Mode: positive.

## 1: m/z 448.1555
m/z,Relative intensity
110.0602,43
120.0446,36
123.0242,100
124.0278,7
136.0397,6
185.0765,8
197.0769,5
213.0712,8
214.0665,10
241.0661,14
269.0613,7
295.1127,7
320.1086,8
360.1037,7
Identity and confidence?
Tentative composition C26H23FNO5+. Estimated probability 0.72. Retention time: 5.2 min.
Annotated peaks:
- 110.0602: C6H8NO+
- 120.0446: C7H6NO+
- 123.0242: C7H4FO+
- 185.0765: C13H10F+
- 197.0769: C14H10F+
- 213.0712: C14H10FO+
- 214.0665: C13H9FNO+
- 241.0661: C15H10FO2+
- 269.0613: C16H10FO3+
- 320.1086: C20H15FNO2+
- 360.1037: C22H15FNO3+

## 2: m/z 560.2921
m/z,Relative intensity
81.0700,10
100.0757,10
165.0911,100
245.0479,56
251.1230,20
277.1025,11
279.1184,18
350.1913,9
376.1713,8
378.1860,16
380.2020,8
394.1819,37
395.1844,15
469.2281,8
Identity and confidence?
By mass alone: 165.0911 C10H13O2+, 100.0757 C5H10NO+, 81.0700 C6H9+. Retention time: 5.3 min.

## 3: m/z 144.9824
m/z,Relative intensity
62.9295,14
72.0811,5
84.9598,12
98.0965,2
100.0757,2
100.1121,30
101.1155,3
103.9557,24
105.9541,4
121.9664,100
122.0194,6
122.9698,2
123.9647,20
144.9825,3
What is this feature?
Reads as inorganic or metal-containing ion. Estimated probability 0.80. Retention time: 5.3 min.

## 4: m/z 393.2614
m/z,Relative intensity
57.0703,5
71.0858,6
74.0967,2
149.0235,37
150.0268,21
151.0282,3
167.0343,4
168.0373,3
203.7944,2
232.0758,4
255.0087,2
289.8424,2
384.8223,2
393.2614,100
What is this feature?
By mass alone: 74.0967 C4H12N+, 71.0858 C5H11+, 57.0703 C4H9+. Retention time: 5.4 min.

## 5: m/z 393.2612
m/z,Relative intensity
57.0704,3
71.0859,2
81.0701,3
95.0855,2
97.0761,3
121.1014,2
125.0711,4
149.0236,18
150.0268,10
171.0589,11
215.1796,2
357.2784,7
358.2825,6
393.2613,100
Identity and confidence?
Composition C21H38NaO5+; not identified further. This ion alone may not settle the call. Retention time: 5.0 min.

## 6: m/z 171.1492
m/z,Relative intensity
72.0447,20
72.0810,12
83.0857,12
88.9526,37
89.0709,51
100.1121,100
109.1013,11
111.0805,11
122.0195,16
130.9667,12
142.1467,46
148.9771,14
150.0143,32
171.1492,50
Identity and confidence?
Likely formula C9H18N2O ([M+H]+, ion C9H19N2O+). Estimated probability 0.83. Retention time: 5.1 min.
Annotated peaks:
- 72.0447: C3H6NO+
- 72.0810: C4H10N+
- 83.0857: C6H11+
- 89.0709: C3H9N2O+
- 100.1121: C6H14N+
- 109.1013: C8H13+
- 111.0805: C7H11O+
- 171.1492: C9H19N2O+ precursor

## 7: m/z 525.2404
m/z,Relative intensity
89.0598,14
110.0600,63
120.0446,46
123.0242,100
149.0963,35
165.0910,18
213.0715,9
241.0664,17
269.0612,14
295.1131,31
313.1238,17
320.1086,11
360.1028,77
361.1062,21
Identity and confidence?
By mass alone: 149.0963 C10H13O+, 110.0600 C6H8NO+, 89.0598 C4H9O2+. Retention time: 5.1 min.

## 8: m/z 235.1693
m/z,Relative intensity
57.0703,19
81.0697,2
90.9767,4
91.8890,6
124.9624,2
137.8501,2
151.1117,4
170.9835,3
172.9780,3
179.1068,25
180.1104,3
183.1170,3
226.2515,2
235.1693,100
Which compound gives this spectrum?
Tentatively 3,5-Ditert-butyl-4-hydroxybenzaldehyde, CC(C)(C)c1cc(C=O)cc(C(C)(C)C)c1O or a related isomer (C15H22O2, [M+H]+). Estimated probability 0.55. Retention time: 5.4 min.
Chance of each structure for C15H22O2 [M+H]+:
- 3,5-Ditert-butyl-4-hydroxybenzaldehyde, CC(C)(C)c1cc(C=O)cc(C(C)(C)C)c1O: 33%
- 3,5-Di-tert-butylsalicylaldehyde, CC(C)(C)c1cc(C=O)c(O)c(C(C)(C)C)c1: 6%
- other: 61%
Annotated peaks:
- 57.0703: C4H9+
- 81.0697: C6H9+
- 151.1117: C10H15O+
- 179.1068: C11H15O2+
- 183.1170: C14H15+
- 235.1693: C15H23O2+ precursor

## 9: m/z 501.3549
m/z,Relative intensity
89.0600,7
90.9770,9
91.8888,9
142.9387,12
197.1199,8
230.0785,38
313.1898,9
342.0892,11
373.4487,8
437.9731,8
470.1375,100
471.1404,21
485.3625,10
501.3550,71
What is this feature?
Composition C29H50NaO5+; not identified further. This ion alone may not settle the call. Some main peaks are unassigned, so the spectrum may be mixed. Retention time: 5.1 min.

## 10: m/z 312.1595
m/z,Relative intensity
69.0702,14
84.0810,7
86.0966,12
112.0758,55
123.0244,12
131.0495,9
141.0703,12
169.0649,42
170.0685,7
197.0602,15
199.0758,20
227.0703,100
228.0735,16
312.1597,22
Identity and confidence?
[M+H]+ of C19H21NO3, probably Piperettine, O=C(C=CC=CC=Cc1ccc2c(c1)OCO2)N1CCCCC1. Estimated probability 0.72. Retention time: 5.0 min.
Chance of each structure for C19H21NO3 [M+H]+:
- Piperettine, O=C(C=CC=CC=Cc1ccc2c(c1)OCO2)N1CCCCC1: 72%
- other: 28%
Annotated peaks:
- 69.0702: C5H9+
- 84.0810: C5H10N+ tetrahydropyridinium (piperidine type)
- 86.0966: C5H12N+
- 112.0758: C6H10NO+
- 131.0495: C9H7O+
- 141.0703: C11H9+
- 169.0649: C12H9O+
- 197.0602: C13H9O2+
- 199.0758: C13H11O2+
- 227.0703: C14H11O3+
- 312.1597: C19H22NO3+ precursor

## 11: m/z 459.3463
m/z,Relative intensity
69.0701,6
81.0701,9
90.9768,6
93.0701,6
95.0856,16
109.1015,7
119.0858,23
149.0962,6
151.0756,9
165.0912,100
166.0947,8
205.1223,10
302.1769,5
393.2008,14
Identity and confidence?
Likely formula C29H46O4 ([M+H]+, ion C29H47O4+). Estimated probability 0.81. Retention time: 5.3 min.
Annotated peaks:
- 69.0701: C5H9+
- 81.0701: C6H9+
- 93.0701: C7H9+
- 95.0856: C7H11+
- 109.1015: C8H13+
- 119.0858: C9H11+
- 149.0962: C10H13O+
- 151.0756: C9H11O2+
- 165.0912: C10H13O2+
- 205.1223: C13H17O2+

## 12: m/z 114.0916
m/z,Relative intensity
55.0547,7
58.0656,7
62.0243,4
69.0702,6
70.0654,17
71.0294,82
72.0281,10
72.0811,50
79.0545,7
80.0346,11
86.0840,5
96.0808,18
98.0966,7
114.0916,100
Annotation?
Likely formula C6H11NO ([M+H]+, ion C6H12NO+). Retention time: 5.3 min.

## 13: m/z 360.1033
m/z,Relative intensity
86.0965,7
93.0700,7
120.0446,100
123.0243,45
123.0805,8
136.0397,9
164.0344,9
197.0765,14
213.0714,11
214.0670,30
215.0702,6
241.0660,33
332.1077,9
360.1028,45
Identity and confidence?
By mass alone: 123.0805 C8H11O+, 93.0700 C7H9+, 86.0965 C5H12N+. Tentative formulas, best first: C22H15FNO3+ (score 0.34, explains 87%). Retention time: 5.0 min.

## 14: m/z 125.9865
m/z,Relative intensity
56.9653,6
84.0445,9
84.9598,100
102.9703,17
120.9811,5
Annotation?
Likely calcium adduct ion: CaC3H4NO2+. Estimated probability 0.65. Retention time: 5.1 min.

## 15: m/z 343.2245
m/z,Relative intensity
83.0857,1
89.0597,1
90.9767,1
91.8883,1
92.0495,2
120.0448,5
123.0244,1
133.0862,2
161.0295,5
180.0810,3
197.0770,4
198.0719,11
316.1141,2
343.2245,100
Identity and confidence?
Tentative composition C20H32NaO3+. This scan alone may not settle the call. Retention time: 5.3 min.

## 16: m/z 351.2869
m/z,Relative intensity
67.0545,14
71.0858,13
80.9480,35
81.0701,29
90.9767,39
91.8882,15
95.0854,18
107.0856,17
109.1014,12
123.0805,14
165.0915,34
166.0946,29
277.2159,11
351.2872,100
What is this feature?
By mass alone: 123.0805 C8H11O+, 109.1014 C8H13+, 107.0856 C8H11+, 95.0854 C7H11+, 81.0701 C6H9+, 71.0858 C5H11+, 67.0545 C5H7+. Retention time: 5.2 min.

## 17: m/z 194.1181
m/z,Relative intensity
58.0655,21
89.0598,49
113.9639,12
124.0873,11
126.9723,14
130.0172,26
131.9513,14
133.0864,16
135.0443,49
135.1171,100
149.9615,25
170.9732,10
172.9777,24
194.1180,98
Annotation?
Tentative composition C11H16NO2+. This scan alone may not settle the call. Estimated probability 0.78. Retention time: 5.2 min.
Chance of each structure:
- (3-carboxyphenyl)methyl-trimethylazanium, C[N+](C)(C)Cc1cccc(C(=O)O)c1 as [M]+: 24%
- (4-carboxyphenyl)methyl-trimethylazanium, C[N+](C)(C)Cc1ccc(C(=O)O)cc1 as [M]+: 13%
- 1,3-Benzodioxolylbutanamine, CCC(N)Cc1ccc2c(c1)OCO2 as [M+H]+: 5%
- other: 58%
Annotated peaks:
- 58.0655: C3H8N+
- 135.0443: C8H7O2+
- 135.1171: C10H15+
- 194.1180: C11H16NO2+ precursor

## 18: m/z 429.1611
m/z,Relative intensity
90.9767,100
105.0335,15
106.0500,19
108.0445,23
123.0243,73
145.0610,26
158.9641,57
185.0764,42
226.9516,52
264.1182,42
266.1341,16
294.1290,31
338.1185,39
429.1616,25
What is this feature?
By mass alone: 145.0610 C5H9N2O3+, 108.0445 C6H6NO+, 106.0500 C3H8NO3+. Retention time: 5.4 min.

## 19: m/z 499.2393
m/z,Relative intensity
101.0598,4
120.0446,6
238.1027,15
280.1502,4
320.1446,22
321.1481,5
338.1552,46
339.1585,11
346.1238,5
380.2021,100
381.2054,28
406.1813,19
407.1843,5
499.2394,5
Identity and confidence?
[M+H]+ of C31H31FN2O3, probably CC(C)c1c(C(=O)Nc2ccccc2)c(-c2ccccc2)c(-c2ccc(F)cc2)n1CCCCC(=O)O. Estimated probability 0.74. Retention time: 5.4 min.
Chance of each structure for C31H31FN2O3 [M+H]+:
- CC(C)c1c(C(=O)Nc2ccccc2)c(-c2ccccc2)c(-c2ccc(F)cc2)n1CCCCC(=O)O: 74%
- other: 26%
Annotated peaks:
- 120.0446: C7H6NO+
- 238.1027: C16H13FN+
- 346.1238: C22H17FNO2+
- 499.2394: C31H32FN2O3+ precursor

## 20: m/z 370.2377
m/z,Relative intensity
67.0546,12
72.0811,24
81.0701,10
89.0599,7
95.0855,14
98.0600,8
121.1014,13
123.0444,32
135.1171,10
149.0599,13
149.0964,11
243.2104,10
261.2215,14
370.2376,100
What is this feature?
Likely formula C23H31NO3 ([M+H]+, ion C23H32NO3+). Estimated probability 0.83. Retention time: 5.1 min.
Chance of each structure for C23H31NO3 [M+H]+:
- O=C(C=CC=CCCCCCCC=Cc1ccc(O)c(O)c1)N1CCCC1 (in silico): 21%
- other: 79%
Annotated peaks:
- 67.0546: C5H7+
- 72.0811: C4H10N+
- 81.0701: C6H9+
- 95.0855: C7H11+
- 98.0600: C5H8NO+
- 121.1014: C9H13+
- 123.0444: C7H7O2+
- 135.1171: C10H15+
- 149.0599: C9H9O2+
- 149.0964: C10H13O+
- 243.2104: C18H27+
- 261.2215: C18H29O+
- 370.2376: C23H32NO3+ precursor

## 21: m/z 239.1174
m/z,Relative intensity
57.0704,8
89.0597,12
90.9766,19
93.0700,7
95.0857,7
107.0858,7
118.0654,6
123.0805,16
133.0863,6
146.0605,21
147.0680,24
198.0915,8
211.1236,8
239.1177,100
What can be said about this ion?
Tentative composition C15H15N2O+. This scan alone may not settle the call. Estimated probability 0.72. Retention time: 5.1 min.
Annotated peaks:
- 57.0704: C4H9+
- 93.0700: C7H9+
- 95.0857: C7H11+
- 107.0858: C8H11+
- 118.0654: C8H8N+
- 123.0805: C8H11O+
- 146.0605: C9H8NO+
- 147.0680: C9H9NO+•
- 198.0915: C13H12NO+
- 211.1236: C14H15N2+
- 239.1177: C15H15N2O+ precursor

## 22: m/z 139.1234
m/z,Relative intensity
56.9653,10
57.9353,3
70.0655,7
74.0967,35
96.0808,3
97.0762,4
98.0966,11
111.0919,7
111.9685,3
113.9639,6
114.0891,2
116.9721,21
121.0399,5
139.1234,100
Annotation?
Tentative composition C8H15N2+. The call may need more than this one scan. Estimated probability 0.73. Retention time: 5.4 min.
Annotated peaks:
- 70.0655: C4H8N+
- 74.0967: C4H12N+
- 96.0808: C6H10N+
- 97.0762: C5H9N2+
- 98.0966: C6H12N+
- 111.0919: C6H11N2+
- 139.1234: C8H15N2+ precursor

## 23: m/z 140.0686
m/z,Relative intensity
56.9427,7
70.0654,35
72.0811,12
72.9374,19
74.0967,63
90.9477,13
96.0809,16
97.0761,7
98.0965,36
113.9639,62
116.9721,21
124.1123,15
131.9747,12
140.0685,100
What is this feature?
By mass alone: 72.0811 C4H10N+, 70.0654 C4H8N+. Commonly read as 70.0654 (proline immonium), though other structures fit. Retention time: 5.1 min.

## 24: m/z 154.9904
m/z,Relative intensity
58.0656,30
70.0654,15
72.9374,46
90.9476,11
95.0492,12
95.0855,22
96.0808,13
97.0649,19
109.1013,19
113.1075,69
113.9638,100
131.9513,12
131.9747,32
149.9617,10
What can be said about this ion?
Likely iron adduct ion: FeC4H7N2O+. Estimated probability 0.94. Retention time: 5.1 min.

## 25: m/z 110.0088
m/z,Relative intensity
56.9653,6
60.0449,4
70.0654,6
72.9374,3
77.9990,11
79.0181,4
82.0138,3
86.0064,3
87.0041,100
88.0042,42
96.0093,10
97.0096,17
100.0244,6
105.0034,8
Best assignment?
Likely magnesium adduct ion: MgC3H4NO2+. Estimated probability 0.94. Retention time: 5.1 min.

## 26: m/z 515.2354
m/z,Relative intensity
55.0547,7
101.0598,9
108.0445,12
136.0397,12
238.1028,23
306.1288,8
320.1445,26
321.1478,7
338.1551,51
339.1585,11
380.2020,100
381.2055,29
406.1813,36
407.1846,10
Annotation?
Likely formula C31H31FN2O4 ([M+H]+, ion C31H32FN2O4+). Estimated probability 0.85. Retention time: 5.3 min.
Chance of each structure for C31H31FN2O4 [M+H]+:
- CC(C)c1c(C(=O)Nc2ccc(O)cc2)c(-c2ccccc2)c(-c2ccc(F)cc2)n1CCCCC(=O)O (in silico): 16%
- other: 84%
Annotated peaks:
- 55.0547: C4H7+
- 101.0598: C5H9O2+
- 108.0445: C6H6NO+
- 238.1028: C16H13FN+

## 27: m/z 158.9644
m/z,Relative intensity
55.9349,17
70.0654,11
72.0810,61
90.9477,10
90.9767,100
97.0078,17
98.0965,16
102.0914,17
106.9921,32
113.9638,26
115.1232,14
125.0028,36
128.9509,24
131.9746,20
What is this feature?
Reads as inorganic or metal-containing ion. This scan alone may not settle the call. Estimated probability 0.78. Retention time: 5.0 min.

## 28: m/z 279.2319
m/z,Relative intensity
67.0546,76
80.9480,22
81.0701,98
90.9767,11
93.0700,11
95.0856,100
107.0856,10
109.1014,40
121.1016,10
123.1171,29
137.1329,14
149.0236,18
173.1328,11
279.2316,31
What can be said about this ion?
A weak lead: FA 18:2;O, C18H32O3, [M+H-H2O]+. Estimated probability 0.54. Retention time: 5.4 min.
Annotated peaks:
- 67.0546: C5H7+
- 81.0701: C6H9+
- 93.0700: C7H9+
- 95.0856: C7H11+
- 107.0856: C8H11+
- 109.1014: C8H13+
- 121.1016: C9H13+
- 123.1171: C9H15+
- 137.1329: C10H17+
- 279.2316: C18H31O2+ precursor

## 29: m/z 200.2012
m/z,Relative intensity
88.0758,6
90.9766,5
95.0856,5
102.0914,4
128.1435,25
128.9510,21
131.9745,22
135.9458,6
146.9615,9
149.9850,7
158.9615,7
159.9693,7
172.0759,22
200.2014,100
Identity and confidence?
Tentative composition C12H26NO+. Retention time: 5.2 min.
